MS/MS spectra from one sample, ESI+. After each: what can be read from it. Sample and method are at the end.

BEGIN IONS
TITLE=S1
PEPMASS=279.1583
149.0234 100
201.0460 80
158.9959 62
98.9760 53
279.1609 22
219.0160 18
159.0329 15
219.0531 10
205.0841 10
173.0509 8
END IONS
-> Likely calcium adduct ion: CaC10H27N2O4+. Elutes at 9 s.

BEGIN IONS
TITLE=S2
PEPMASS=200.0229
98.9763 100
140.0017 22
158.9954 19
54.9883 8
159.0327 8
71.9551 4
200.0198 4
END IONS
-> Likely calcium adduct ion: CaC6H10NO4+. Elutes at 13 s.

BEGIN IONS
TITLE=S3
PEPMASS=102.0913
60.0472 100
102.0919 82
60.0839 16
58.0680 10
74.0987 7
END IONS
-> Ion formula probably C5H12NO+. Elutes at 8 s.

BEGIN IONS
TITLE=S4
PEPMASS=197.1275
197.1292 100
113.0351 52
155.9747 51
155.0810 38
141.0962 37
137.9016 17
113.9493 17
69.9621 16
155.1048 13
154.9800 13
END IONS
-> Ion formula probably C10H17N2O2+. This scan alone may not settle the call. Elutes at 13 s.

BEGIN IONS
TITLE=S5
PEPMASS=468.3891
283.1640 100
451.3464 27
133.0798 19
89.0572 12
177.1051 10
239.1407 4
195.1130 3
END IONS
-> Composition C24H54NO7+; not identified further. This scan alone may not settle the call. Elutes at 12 s.

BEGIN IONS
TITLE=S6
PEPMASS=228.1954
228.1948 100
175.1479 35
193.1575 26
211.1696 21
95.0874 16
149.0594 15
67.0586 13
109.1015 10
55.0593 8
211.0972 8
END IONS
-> Composition C13H26NO2+; not identified further. Elutes at 14 s.

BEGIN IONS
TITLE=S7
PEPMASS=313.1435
149.0229 100 C8H5O3+
91.0551 82 C7H7+
313.1453 55 precursor
205.0847 30 C12H13O3+
271.9420 7
239.0678 7
65.0396 3
121.0283 2
212.1271 2
END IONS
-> [M+H]+ of C19H20O4; probably Benzyl butyl phthalate, CCCCOC(=O)c1ccccc1C(=O)OCc1ccccc1 or a near isomer. Class: Benzene and substituted derivatives. Elutes at 7 s.
Structure candidates for C19H20O4 [M+H]+, most likely first: Benzyl butyl phthalate, CCCCOC(=O)c1ccccc1C(=O)OCc1ccccc1 0.45; other 0.55

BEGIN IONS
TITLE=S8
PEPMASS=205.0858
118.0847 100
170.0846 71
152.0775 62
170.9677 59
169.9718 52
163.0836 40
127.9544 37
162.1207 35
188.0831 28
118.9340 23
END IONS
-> Ion formula probably C12H13O3+. The call may need more than this one scan. Elutes at 14 s.

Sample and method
Organism: Homo sapiens
Study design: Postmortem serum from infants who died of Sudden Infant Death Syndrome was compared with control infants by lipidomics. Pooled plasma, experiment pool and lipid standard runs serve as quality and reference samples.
This injection: method: positive mode; material: postmortem serum; clinical group: control (non-SIDS death)
Dataset: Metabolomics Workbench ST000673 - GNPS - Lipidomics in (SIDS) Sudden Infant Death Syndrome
